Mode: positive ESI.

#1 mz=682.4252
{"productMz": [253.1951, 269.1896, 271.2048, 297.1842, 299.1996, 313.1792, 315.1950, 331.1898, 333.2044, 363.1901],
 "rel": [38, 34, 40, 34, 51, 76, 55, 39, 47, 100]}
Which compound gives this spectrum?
Tentative composition C40H60NO8+. (p = 0.79). RT 5.2 min.
Peak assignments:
  253.1951 = C19H25+
  269.1896 = C19H25O+
  271.2048 = C19H27O+
  297.1842 = C20H25O2+
  299.1996 = C20H27O2+
  313.1792 = C20H25O3+
  315.1950 = C20H27O3+
  331.1898 = C20H27O4+
  333.2044 = C20H29O4+

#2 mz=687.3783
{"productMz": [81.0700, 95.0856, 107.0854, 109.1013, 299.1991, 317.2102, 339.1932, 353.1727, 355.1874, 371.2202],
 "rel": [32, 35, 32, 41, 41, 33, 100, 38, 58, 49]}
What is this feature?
Small ions: 109.1013 C8H13+, 107.0854 C8H11+, 95.0856 C7H11+, 81.0700 C6H9+. No formula scored well. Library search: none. RT 5.1 min.

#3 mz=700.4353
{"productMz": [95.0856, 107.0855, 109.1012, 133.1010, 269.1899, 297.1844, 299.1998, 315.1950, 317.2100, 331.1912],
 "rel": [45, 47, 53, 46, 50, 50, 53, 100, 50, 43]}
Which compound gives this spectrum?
Small ions: 133.1010 C10H13+, 109.1012 C8H13+, 107.0855 C8H11+, 95.0856 C7H11+. Ranked ion formulas (unconfirmed): C47H58NO4+ 0.28. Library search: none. RT 5.1 min.

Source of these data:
Organism or sample type: Mus musculus
MS platform: Q Exactive
Study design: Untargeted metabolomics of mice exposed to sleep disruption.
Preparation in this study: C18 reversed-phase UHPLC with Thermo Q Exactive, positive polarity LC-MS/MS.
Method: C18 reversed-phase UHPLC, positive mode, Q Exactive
Treatment: sleep disruption (group not specified)
Strain: C57BL/6N
Dataset: ONR MouseStudy
